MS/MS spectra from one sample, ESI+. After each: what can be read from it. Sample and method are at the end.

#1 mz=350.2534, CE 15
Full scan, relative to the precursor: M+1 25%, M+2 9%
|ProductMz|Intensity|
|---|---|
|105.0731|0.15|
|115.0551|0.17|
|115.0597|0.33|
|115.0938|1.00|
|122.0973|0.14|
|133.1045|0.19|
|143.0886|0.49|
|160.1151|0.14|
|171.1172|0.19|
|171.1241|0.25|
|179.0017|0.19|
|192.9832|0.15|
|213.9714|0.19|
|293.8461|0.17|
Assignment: No annotation. RT = 12.5 min

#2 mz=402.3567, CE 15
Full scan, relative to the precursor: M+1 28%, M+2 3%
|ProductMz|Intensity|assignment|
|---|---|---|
|109.1006|0.01||
|119.0497|0.07|C8H7O+|
|248.7201|0.02||
|251.9641|0.01||
|270.2414|0.01||
|283.2629|1.00|C18H35O2+ (C5H13NO2 lost)|
|284.2662|0.28||
|285.1854|0.01||
|285.2679|0.02||
|383.3021|0.01||
|386.3392|0.01||
|386.9306|0.01||
|402.3551|0.07|precursor|
Assignment: [M]+ of C23H48NO4; a weak lead is 2-hexadecanoyloxyethyl-bis(2-hydroxyethyl)-methylazanium, CCCCCCCCCCCCCCCC(=O)OCC[N+](C)(CCO)CCO or something close to it. RT = 12.7 min.
Chance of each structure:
2-hexadecanoyloxyethyl-bis(2-hydroxyethyl)-methylazanium, CCCCCCCCCCCCCCCC(=O)OCC[N+](C)(CCO)CCO as [M]+: 0.70
2-[2-[2-(methylamino)ethoxy]ethoxy]ethyl hexadecanoate, CCCCCCCCCCCCCCCC(=O)OCCOCCOCCNC as [M+H]+: 0.05
something else: 0.25

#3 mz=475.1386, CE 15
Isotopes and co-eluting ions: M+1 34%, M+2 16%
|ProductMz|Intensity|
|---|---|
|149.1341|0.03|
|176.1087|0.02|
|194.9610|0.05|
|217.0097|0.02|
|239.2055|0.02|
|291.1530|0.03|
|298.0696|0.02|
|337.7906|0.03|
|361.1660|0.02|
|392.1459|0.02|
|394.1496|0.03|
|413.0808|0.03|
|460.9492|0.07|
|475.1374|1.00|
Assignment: No confident match or formula. RT = 12.7 min

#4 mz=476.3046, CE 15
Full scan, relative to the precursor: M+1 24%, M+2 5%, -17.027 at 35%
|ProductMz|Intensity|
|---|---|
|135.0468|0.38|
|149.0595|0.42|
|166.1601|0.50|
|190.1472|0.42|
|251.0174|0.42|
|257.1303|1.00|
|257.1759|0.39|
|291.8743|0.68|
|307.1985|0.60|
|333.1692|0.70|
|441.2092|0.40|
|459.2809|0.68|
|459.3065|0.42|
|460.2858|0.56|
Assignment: Precursor loses NH3 to 459.2809. RT = 11.8 min

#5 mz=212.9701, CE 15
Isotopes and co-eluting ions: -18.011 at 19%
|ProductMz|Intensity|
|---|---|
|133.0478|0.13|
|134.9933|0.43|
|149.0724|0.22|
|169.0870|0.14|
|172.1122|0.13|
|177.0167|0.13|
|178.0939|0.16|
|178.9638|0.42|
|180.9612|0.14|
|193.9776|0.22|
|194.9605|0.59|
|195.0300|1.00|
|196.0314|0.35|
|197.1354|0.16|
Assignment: Precursor loses H2O to 194.9605. RT = 12.6 min

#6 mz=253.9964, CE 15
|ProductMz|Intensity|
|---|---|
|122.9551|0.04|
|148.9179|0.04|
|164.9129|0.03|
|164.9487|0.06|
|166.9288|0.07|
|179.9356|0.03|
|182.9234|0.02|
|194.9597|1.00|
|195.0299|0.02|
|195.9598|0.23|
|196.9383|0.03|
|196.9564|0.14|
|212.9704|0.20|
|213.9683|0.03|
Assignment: Reads as inorganic or metal-containing ion. RT = 12.6 min

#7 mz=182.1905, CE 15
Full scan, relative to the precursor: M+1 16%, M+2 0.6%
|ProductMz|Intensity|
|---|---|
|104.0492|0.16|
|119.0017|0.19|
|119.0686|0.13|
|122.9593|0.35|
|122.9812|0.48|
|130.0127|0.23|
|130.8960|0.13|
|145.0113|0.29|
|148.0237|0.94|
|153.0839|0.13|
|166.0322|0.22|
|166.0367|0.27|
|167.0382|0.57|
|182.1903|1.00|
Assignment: No annotation. RT = 11.7 min

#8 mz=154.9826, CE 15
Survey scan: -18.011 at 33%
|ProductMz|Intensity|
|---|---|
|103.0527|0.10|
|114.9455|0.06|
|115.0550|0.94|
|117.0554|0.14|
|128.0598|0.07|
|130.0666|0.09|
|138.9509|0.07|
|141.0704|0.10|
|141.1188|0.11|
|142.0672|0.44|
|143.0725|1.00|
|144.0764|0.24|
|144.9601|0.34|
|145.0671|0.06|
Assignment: No annotation. RT = 11.9 min

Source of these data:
Acquired on: Waters SYNAPT G2-S
